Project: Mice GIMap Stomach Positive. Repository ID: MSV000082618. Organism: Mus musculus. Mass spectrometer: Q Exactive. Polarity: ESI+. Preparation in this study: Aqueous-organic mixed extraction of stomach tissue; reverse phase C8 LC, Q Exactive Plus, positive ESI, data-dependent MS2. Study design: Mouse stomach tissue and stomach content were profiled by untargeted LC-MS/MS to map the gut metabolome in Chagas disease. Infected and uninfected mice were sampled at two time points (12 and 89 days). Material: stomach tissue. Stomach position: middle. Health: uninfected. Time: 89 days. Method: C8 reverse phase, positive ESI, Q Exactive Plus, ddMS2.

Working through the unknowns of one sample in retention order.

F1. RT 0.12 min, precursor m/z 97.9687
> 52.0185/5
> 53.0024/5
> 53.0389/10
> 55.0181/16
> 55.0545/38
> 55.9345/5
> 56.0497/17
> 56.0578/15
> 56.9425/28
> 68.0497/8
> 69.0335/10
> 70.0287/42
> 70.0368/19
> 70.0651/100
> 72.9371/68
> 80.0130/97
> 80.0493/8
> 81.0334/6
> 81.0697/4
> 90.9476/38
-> No formula scored well. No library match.

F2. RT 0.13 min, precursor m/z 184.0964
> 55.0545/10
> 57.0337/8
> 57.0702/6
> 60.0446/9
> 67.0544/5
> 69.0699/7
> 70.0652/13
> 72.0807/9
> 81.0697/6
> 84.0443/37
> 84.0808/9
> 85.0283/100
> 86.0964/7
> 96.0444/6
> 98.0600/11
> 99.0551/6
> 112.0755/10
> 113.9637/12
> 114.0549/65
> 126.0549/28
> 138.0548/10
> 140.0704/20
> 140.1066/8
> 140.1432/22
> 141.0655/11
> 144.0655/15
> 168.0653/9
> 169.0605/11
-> Ion formula probably C9H14NO3+. (p = 0.75).
Peaks:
  55.0545 C4H7+
  57.0337 C3H5O+
  57.0702 C4H9+
  60.0446 C2H6NO+
  67.0544 C5H7+
  69.0699 C5H9+
  70.0652 C4H8N+
  72.0807 C4H10N+
  81.0697 C6H9+
  84.0443 C4H6NO+
  84.0808 C5H10N+
  85.0283 C4H5O2+ (loss of C5H9NO)
  86.0964 C5H12N+ (loss of C4H2O3)
  96.0444 C5H6NO+ (loss of C4H8O2)
  98.0600 C5H8NO+ (loss of C4H6O2)
  112.0755 C6H10NO+ (loss of C3H4O2)
  114.0549 C5H8NO2+ (loss of C4H6O)
  126.0549 C6H8NO2+ (loss of C3H6O)
  138.0548 C7H8NO2+ (loss of C2H6O)
  140.0704 C7H10NO2+ (loss of C2H4O)
  140.1066 C8H14NO+ (loss of CO2)
  144.0655 C6H10NO3+ (loss of C3H4)
  168.0653 C8H10NO3+ (loss of CH4)

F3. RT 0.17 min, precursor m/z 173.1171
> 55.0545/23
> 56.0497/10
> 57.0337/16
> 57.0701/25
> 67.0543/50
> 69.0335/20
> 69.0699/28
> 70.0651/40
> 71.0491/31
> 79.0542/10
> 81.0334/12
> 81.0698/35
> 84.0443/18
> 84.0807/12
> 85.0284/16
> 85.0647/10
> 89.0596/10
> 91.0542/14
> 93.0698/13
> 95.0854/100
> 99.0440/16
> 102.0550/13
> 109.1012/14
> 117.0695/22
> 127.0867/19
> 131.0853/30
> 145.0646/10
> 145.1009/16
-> Losses from the precursor: CH2O2 + H2O to 109.1012. Small ions: 127.0867 C6H11N2O+, 109.1012 C8H13+, 102.0550 C4H8NO2+, 99.0440 C5H7O2+, 95.0854 C7H11+, 89.0596 C4H9O2+, 85.0647 C5H9O+, 85.0284 C4H5O2+, 81.0698 C6H9+, 71.0491 C4H7O+, 69.0699 C5H9+, 69.0335 C4H5O+, 67.0543 C5H7+, 57.0701 C4H9+, 57.0337 C3H5O+, 55.0545 C4H7+. No formula scored well. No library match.

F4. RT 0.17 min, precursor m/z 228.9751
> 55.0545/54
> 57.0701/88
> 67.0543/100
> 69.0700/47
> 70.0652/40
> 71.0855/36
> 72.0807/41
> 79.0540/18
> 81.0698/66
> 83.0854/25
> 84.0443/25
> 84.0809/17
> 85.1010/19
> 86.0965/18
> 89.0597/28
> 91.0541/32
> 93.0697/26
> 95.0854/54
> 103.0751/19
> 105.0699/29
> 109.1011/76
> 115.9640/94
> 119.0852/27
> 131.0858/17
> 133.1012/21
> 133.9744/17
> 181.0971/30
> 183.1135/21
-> No formula scored well. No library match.

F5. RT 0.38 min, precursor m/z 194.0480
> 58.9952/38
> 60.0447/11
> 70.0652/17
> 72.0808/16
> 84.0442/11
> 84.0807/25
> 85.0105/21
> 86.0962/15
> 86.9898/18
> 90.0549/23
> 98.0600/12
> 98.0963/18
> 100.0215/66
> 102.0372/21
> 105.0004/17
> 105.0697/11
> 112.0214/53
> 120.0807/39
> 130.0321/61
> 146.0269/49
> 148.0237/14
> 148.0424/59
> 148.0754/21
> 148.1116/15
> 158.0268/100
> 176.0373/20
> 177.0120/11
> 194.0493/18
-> Ion C6H12NO4S+, likely [M+H]+ of C6H11NO4S; structure open. (p = 0.90).
Peaks:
  58.9952 C2H3S+
  60.0447 C2H6NO+
  70.0652 C4H8N+
  72.0808 C4H10N+
  84.0442 C4H6NO+
  84.0807 C5H10N+
  85.0105 C4H5S+
  86.0962 C5H12N+
  86.9898 C3H3OS+
  90.0549 C3H8NO2+
  98.0600 C5H8NO+ (loss of CH4O3S)
  98.0963 C6H12N+ (loss of O4S)
  100.0215 C4H6NS+ (loss of C2H6O4)
  102.0372 C4H8NS+ (loss of C2H4O4)
  105.0004 C3H5O2S+ (loss of C3H7NO2)
  112.0214 C5H6NS+ (loss of CH6O4)
  130.0321 C5H8NOS+ (loss of CH2O2 + H2O)
  146.0269 C5H8NO2S+ (loss of CH4O2)
  148.0424 C5H10NO2S+ (loss of CH2O2)
  158.0268 C6H8NO2S+ (loss of 2 H2O)
  176.0373 C6H10NO3S+ (loss of H2O)
  194.0493 C6H12NO4S+ precursor
Possible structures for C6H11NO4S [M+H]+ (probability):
  2-(1,2-dihydroxyethyl)-1,3-thiazolidine-4-carboxylic acid, O=C(O)C1CSC(C(O)CO)N1 (0.15)
  none of these (0.85)

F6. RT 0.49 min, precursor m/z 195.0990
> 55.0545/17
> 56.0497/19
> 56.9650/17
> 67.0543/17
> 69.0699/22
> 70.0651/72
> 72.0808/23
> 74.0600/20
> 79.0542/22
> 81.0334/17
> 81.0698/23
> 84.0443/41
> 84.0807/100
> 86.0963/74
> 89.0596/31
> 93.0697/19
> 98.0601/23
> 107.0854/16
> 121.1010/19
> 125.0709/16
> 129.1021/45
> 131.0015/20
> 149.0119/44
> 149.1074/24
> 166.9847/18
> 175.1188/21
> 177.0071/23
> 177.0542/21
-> Small ions: 149.1074 C9H13N2+, 129.1021 C6H13N2O+, 125.0709 C6H9N2O+, 89.0596 C4H9O2+, 86.0963 C5H12N+, 84.0807 C5H10N+, 81.0698 C6H9+, 74.0600 C3H8NO+, 72.0808 C4H10N+, 70.0651 C4H8N+, 69.0699 C5H9+, 67.0543 C5H7+, 56.0497 C3H6N+, 55.0545 C4H7+. Possible markers: 89.0596 (polyethylene glycol unit), 86.0963 (leucine or isoleucine immonium), 84.0807 (lysine or pipecolate immonium). No formula scored well. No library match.

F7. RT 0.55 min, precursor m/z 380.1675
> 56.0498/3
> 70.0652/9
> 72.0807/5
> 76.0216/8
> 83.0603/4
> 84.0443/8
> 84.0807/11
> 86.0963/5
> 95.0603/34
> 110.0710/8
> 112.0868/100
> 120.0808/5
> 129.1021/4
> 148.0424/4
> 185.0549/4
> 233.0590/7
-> Small ions: 120.0808 C8H10N+, 112.0868 C5H10N3+, 110.0710 C5H8N3+, 95.0603 C5H7N2+, 84.0807 C5H10N+, 84.0443 C4H6NO+, 72.0807 C4H10N+, 70.0652 C4H8N+. No formula scored well. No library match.

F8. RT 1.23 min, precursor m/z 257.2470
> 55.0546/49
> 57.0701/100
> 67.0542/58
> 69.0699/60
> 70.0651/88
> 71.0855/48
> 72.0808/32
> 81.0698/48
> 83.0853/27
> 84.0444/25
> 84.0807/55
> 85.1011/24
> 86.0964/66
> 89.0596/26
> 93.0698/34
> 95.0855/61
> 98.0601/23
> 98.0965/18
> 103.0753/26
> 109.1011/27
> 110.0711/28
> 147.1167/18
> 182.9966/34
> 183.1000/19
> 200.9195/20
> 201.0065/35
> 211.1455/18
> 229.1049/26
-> Small ions: 103.0753 C5H11O2+, 89.0596 C4H9O2+, 85.1011 C6H13+, 83.0853 C6H11+, 71.0855 C5H11+, 69.0699 C5H9+, 57.0701 C4H9+, 55.0546 C4H7+. Possible markers: 89.0596 (polyethylene glycol unit). No formula scored well. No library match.

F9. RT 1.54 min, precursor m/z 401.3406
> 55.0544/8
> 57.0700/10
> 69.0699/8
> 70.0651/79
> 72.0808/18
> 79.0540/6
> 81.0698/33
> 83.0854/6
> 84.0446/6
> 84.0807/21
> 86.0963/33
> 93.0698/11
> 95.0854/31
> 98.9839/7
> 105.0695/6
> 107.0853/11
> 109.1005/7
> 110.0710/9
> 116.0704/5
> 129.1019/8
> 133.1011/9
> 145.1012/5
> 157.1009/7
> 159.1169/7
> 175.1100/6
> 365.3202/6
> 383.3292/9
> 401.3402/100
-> Losses from the precursor: H2O to 383.3292. Small ions: 159.1169 C12H15+, 157.1009 C12H13+, 145.1012 C11H13+, 133.1011 C10H13+, 129.1019 C6H13N2O+, 116.0704 C5H10NO2+, 110.0710 C5H8N3+, 109.1005 C8H13+, 107.0853 C8H11+, 105.0695 C8H9+, 95.0854 C7H11+, 93.0698 C7H9+, 86.0963 C5H12N+, 84.0807 C5H10N+, 84.0446 C4H6NO+, 83.0854 C6H11+, 81.0698 C6H9+, 79.0540 C6H7+, 72.0808 C4H10N+, 70.0651 C4H8N+, 69.0699 C5H9+, 57.0700 C4H9+, 55.0544 C4H7+. Possible markers: 86.0963 (leucine or isoleucine immonium), 84.0807 (lysine or pipecolate immonium), 70.0651 (proline immonium). No formula scored well. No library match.

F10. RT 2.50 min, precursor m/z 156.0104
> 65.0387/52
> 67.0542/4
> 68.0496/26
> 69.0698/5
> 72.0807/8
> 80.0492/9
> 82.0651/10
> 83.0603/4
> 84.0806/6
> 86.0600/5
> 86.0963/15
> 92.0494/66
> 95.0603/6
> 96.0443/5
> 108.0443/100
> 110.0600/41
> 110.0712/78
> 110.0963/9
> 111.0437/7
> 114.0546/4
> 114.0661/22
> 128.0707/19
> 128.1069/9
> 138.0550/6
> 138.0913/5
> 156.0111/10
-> Small ions: 108.0443 C6H6NO+, 96.0443 C5H6NO+, 92.0494 C6H6N+, 80.0492 C5H6N+, 68.0496 C4H6N+, 65.0387 C5H5+. No formula scored well. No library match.

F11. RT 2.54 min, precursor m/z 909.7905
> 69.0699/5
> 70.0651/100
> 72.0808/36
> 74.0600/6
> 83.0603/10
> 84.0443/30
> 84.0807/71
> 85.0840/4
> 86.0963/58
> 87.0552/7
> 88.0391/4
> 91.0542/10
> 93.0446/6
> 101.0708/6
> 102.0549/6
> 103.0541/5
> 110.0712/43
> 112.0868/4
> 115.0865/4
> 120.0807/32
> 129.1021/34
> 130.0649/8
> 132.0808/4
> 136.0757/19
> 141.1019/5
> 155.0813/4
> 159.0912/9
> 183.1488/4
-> Small ions: 159.0912 C10H11N2+, 141.1019 C7H13N2O+, 136.0757 C8H10NO+, 130.0649 C9H8N+, 129.1021 C6H13N2O+, 120.0807 C8H10N+, 110.0712 C5H8N3+, 102.0549 C4H8NO2+, 101.0708 C4H9N2O+, 93.0446 C5H5N2+, 91.0542 C7H7+, 87.0552 C3H7N2O+, 86.0963 C5H12N+, 84.0807 C5H10N+, 84.0443 C4H6NO+, 83.0603 C4H7N2+, 74.0600 C3H8NO+, 72.0808 C4H10N+, 70.0651 C4H8N+, 69.0699 C5H9+. Possible markers: 136.0757 (tyrosine immonium), 120.0807 (phenylalanine immonium), 110.0712 (histidine immonium). No formula scored well. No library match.

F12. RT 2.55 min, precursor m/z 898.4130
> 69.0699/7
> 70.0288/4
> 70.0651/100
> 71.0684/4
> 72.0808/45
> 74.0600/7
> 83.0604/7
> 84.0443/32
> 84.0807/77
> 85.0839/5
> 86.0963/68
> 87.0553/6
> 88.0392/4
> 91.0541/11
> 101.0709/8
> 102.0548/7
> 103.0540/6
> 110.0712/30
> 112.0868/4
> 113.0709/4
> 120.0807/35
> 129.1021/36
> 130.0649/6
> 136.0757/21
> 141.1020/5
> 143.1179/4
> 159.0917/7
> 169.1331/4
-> Small ions: 159.0917 C10H11N2+, 141.1020 C7H13N2O+, 136.0757 C8H10NO+, 130.0649 C9H8N+, 129.1021 C6H13N2O+, 120.0807 C8H10N+, 110.0712 C5H8N3+, 103.0540 C8H7+, 102.0548 C4H8NO2+, 101.0709 C4H9N2O+, 91.0541 C7H7+, 87.0553 C3H7N2O+, 86.0963 C5H12N+, 84.0807 C5H10N+, 84.0443 C4H6NO+, 83.0604 C4H7N2+, 74.0600 C3H8NO+, 72.0808 C4H10N+, 70.0651 C4H8N+, 69.0699 C5H9+. Possible markers: 136.0757 (tyrosine immonium), 120.0807 (phenylalanine immonium), 110.0712 (histidine immonium). No formula scored well. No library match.

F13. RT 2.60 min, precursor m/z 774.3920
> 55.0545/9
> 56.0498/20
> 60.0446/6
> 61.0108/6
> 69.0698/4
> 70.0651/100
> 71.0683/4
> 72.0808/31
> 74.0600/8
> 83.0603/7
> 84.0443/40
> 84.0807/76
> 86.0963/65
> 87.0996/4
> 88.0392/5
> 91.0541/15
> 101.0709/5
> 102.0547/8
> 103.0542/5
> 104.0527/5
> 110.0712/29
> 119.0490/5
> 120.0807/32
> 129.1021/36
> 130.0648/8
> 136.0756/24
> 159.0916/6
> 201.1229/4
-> Small ions: 159.0916 C10H11N2+, 136.0756 C8H10NO+, 130.0648 C9H8N+, 129.1021 C6H13N2O+, 120.0807 C8H10N+, 110.0712 C5H8N3+, 102.0547 C4H8NO2+, 101.0709 C4H9N2O+, 91.0541 C7H7+, 88.0392 C3H6NO2+, 86.0963 C5H12N+, 84.0807 C5H10N+, 84.0443 C4H6NO+, 83.0603 C4H7N2+, 74.0600 C3H8NO+, 72.0808 C4H10N+, 70.0651 C4H8N+, 60.0446 C2H6NO+, 56.0498 C3H6N+, 55.0545 C4H7+. Possible markers: 136.0756 (tyrosine immonium), 120.0807 (phenylalanine immonium), 110.0712 (histidine immonium). No formula scored well. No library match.

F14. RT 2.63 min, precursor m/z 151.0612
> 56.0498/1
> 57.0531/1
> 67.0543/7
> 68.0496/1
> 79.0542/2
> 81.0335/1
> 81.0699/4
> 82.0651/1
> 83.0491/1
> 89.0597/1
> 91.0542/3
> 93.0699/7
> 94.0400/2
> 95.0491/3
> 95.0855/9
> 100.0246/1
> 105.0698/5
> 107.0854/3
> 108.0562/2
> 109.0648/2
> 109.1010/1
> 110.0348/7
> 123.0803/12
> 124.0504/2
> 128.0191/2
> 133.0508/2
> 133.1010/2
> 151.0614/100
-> Ion formula C6H7N4O+; adduct and structure open.

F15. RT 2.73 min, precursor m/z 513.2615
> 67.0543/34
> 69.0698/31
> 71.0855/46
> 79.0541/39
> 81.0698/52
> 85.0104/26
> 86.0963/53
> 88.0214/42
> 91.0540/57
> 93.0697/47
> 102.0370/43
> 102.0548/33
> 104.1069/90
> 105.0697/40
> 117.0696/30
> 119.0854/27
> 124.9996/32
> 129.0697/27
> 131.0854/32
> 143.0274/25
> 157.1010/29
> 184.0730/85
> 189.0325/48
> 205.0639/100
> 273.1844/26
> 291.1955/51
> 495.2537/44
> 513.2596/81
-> Small ions: 157.1010 C12H13+, 131.0854 C10H11+, 129.0697 C10H9+, 119.0854 C9H11+, 117.0696 C9H9+, 105.0697 C8H9+, 104.1069 C5H14NO+, 102.0548 C4H8NO2+, 93.0697 C7H9+, 91.0540 C7H7+, 86.0963 C5H12N+, 81.0698 C6H9+, 79.0541 C6H7+, 71.0855 C5H11+, 69.0698 C5H9+, 67.0543 C5H7+. Possible markers: 104.1069 (choline), 91.0540 (benzyl or tropylium). Formula candidates: C25H41N2O7S+ (91% of fragment height). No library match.

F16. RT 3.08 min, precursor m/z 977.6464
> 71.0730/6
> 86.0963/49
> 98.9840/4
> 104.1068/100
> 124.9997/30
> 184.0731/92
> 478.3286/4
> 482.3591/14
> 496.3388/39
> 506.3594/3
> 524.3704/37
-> Small ions: 104.1068 C5H14NO+, 86.0963 C5H12N+. Possible markers: 104.1068 (choline). No formula scored well. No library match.

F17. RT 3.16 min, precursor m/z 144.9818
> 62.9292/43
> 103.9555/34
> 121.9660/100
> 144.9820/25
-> Likely inorganic or metal-containing ion. (p = 0.80)

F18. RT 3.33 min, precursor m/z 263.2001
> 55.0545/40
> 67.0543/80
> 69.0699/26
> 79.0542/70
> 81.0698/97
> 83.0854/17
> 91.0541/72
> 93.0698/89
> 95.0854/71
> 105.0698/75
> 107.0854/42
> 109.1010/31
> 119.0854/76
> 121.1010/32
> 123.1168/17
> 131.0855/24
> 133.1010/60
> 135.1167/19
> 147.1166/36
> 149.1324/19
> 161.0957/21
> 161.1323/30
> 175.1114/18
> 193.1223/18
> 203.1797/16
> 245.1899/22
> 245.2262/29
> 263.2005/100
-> A weak lead: FA 17:3;O, C17H28O3, [M+H-H2O]+. (p = 0.68).
Peaks:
  55.0545 C4H7+
  67.0543 C5H7+
  69.0699 C5H9+
  79.0542 C6H7+
  81.0698 C6H9+
  83.0854 C6H11+
  91.0541 C7H7+
  93.0698 C7H9+
  95.0854 C7H11+
  105.0698 C8H9+
  107.0854 C8H11+
  109.1010 C8H13+
  119.0854 C9H11+
  121.1010 C9H13+
  123.1168 C9H15+
  131.0855 C10H11+
  133.1010 C10H13+
  135.1167 C10H15+
  147.1166 C11H15+
  149.1324 C11H17+
  161.0957 C11H13O+
  161.1323 C12H17+
  175.1114 C12H15O+ (loss of C5H12O)
  193.1223 C12H17O2+ (loss of C5H10)
  203.1797 C15H23+ (loss of C2H4O2)
  245.1899 C17H25O+ (loss of H2O)
  263.2005 C17H27O2+ precursor

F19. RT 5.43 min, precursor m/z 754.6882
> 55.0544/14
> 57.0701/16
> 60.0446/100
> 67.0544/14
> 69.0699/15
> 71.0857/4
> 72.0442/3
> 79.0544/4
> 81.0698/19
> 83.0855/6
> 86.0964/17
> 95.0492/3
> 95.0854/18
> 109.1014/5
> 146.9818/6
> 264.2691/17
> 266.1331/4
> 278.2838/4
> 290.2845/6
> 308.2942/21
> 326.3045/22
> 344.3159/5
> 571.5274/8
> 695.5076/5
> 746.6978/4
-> Small ions: 95.0854 C7H11+, 86.0964 C5H12N+, 83.0855 C6H11+, 81.0698 C6H9+, 69.0699 C5H9+, 67.0544 C5H7+, 60.0446 C2H6NO+, 57.0701 C4H9+, 55.0544 C4H7+. Possible markers: 86.0964 (leucine or isoleucine immonium). Formula candidates: C46H92NO6+ (91% of fragment height). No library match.
